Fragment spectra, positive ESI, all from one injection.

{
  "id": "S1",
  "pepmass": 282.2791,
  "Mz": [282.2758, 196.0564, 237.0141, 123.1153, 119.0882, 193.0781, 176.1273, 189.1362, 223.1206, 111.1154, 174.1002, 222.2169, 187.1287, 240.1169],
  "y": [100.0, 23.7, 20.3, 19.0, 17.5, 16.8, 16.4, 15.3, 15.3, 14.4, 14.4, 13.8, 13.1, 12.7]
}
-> No annotation. It comes off at 8.9 min.

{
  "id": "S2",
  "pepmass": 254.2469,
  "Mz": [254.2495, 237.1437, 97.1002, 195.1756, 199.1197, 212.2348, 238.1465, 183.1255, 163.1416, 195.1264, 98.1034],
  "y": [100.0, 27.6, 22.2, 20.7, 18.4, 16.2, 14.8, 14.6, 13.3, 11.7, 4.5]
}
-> Tentative composition C16H32NO+. A better scan would help confirm this. It comes off at 8.9 min.

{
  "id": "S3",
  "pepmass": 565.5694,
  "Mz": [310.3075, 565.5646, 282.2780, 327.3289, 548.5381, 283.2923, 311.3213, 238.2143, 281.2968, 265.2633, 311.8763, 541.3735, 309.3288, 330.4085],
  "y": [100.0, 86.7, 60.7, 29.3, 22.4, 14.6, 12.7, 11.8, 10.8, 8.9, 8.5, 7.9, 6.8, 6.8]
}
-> The ion is C36H73N2O2+. A better scan would help confirm this. It comes off at 9.0 min.

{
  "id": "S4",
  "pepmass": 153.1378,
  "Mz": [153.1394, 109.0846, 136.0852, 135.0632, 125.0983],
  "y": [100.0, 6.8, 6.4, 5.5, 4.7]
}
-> Tentative composition C9H17N2+. A better scan would help confirm this. It comes off at 9.2 min.

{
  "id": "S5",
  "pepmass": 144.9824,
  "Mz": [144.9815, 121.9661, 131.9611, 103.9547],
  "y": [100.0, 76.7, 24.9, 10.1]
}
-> Likely chromium adduct ion: CrC2H7NO3+. A better scan would help confirm this. Estimated probability 0.68. It comes off at 9.2 min.

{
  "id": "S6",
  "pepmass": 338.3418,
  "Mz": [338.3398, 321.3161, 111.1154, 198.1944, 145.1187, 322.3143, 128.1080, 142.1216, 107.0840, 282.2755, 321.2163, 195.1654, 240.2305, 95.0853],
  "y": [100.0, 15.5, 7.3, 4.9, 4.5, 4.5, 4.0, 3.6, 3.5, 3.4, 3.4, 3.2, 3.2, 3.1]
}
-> Tentatively the lipid FA 22:1 amide (C22H43NO, [M+H]+). It comes off at 9.3 min.

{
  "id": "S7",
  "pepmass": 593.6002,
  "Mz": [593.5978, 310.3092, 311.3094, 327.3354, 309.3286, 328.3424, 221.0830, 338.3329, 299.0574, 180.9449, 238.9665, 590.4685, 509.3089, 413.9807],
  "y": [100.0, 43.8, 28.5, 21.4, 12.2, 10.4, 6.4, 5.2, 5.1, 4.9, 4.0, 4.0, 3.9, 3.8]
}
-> [M+H]+ of C38H76N2O2; a weak lead is CCCCCCCCCCCCCCCCCC(=O)NCCNC(=O)CCCCCCCCCCCCCCCCC or something close to it. A better scan would help confirm this. Estimated probability 0.58. It comes off at 9.3 min.
Annotated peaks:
m/z 310.3092 C20H40NO+
m/z 327.3354 C20H43N2O+
m/z 593.5978 C38H77N2O2+ (precursor)
Possible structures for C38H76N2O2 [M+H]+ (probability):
CCCCCCCCCCCCCCCCCC(=O)NCCNC(=O)CCCCCCCCCCCCCCCCC 0.58
CC(C)CCCCCCCCCCCCCCC(=O)NCCNC(=O)CCCCCCCCCCCCCCC(C)C 0.03
none of these 0.39

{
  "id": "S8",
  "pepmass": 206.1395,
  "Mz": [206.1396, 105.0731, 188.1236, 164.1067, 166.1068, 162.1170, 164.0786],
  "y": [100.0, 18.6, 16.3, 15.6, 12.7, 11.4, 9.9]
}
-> Tentative composition C9H20NO4+. A better scan would help confirm this. It comes off at 9.3 min.

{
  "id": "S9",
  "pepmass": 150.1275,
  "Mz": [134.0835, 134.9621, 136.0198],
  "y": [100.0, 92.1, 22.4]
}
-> Tentative composition C10H16N+. It comes off at 9.4 min.

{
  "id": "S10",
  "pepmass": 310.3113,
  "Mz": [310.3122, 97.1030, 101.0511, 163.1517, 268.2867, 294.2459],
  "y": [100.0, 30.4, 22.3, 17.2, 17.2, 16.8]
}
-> Tentative composition C20H40NO+. A better scan would help confirm this. Some main peaks are unassigned, so the spectrum may be mixed. It comes off at 9.4 min.

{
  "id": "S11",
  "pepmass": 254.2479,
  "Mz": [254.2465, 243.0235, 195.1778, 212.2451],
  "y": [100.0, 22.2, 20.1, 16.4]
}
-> Tentative composition C16H32NO+. A better scan would help confirm this. It comes off at 9.7 min.

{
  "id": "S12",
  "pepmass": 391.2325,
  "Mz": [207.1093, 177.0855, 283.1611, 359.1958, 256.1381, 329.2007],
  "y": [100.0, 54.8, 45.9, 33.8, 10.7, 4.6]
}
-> Tentative composition C15H31N6O6+. A better scan would help confirm this. Estimated probability 0.67. It comes off at 9.7 min.
Annotated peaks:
m/z 207.1093 C6H15N4O4+
m/z 283.1611 C9H23N4O6+

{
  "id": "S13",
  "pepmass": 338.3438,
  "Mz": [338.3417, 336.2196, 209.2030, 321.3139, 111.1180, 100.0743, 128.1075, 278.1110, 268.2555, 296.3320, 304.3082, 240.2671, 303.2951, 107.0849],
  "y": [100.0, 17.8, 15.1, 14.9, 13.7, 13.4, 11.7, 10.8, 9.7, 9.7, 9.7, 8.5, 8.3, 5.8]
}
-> Tentative composition C22H44NO+. A better scan would help confirm this. It comes off at 9.9 min.

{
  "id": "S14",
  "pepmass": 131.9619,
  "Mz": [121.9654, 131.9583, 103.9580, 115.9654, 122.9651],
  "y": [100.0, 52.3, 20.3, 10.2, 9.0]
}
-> Likely inorganic or metal-containing ion. A better scan would help confirm this. Estimated probability 0.67. It comes off at 9.9 min.

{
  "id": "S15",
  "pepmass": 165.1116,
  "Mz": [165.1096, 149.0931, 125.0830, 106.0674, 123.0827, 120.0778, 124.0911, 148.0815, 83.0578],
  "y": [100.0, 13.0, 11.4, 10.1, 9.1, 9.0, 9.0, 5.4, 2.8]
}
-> Tentative composition C6H14N4Na+. The call may need more than this one scan. It comes off at 9.9 min.

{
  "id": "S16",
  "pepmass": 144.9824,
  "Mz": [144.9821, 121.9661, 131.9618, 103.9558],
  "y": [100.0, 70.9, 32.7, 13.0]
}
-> Likely inorganic or metal-containing ion. Estimated probability 0.80. It comes off at 10.0 min.

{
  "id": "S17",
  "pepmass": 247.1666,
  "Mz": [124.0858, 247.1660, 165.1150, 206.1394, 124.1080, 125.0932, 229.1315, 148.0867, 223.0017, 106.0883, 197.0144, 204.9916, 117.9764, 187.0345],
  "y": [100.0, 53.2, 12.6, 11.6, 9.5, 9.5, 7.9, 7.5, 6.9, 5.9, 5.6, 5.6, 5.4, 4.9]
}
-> Tentative composition C12H19N6+. A better scan would help confirm this. Estimated probability 0.72. It comes off at 10.0 min.
Annotated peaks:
m/z 124.0858 C6H10N3+
m/z 148.0867 C8H10N3+
m/z 206.1394 C10H16N5+
m/z 247.1660 C12H19N6+ (precursor)

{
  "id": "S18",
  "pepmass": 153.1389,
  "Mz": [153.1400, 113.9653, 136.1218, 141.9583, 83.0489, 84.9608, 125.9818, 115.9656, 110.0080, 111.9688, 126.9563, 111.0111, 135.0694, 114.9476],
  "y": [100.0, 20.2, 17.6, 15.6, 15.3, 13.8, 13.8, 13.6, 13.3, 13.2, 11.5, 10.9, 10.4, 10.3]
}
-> Tentative composition C9H17N2+. A better scan would help confirm this. Some main peaks are unassigned, so the spectrum may be mixed. It comes off at 10.0 min.

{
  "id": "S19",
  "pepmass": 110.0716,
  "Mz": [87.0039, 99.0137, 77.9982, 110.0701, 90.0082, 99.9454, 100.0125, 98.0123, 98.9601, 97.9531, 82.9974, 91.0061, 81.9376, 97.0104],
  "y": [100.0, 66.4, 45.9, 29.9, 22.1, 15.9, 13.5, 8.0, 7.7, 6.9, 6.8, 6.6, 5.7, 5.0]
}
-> Tentative composition C5H8N3+. A better scan would help confirm this. Some main peaks are unassigned, so the spectrum may be mixed. It comes off at 10.0 min.

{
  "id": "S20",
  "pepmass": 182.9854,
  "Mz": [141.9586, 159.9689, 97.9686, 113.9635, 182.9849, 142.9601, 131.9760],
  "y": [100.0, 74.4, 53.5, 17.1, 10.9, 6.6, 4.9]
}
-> Likely inorganic or metal-containing ion. Estimated probability 0.80. It comes off at 10.0 min.

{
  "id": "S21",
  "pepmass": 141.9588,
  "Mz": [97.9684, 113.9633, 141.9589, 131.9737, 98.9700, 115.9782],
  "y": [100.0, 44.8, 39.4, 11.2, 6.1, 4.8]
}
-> Likely inorganic or metal-containing ion. Estimated probability 0.80. It comes off at 10.0 min.

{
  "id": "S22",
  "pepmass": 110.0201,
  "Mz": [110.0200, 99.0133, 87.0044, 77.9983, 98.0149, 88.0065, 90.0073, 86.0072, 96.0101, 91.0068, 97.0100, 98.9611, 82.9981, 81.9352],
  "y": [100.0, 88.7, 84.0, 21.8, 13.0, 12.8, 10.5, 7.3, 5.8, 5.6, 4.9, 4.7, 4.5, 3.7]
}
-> Likely magnesium adduct ion: MgC2H7O2Na+. A better scan would help confirm this. Estimated probability 0.80. It comes off at 10.0 min.

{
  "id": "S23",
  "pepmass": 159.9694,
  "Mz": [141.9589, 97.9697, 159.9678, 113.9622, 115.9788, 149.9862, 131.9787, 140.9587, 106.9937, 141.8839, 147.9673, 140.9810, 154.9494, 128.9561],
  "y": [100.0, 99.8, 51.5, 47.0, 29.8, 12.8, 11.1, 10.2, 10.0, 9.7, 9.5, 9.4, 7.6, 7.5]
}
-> Likely inorganic or metal-containing ion. Estimated probability 0.80. It comes off at 10.0 min.

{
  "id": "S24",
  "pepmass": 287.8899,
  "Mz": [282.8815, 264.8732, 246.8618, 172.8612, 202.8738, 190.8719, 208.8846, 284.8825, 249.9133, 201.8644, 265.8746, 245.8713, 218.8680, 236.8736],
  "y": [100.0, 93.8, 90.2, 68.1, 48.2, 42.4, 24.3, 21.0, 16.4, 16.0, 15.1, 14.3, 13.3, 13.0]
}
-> Likely inorganic or metal-containing ion. Estimated probability 0.80. It comes off at 10.0 min.

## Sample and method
MS platform: maXis
Run type: blank
Method: C18 reverse phase, ESI positive, maXis
Title: Children Saliva
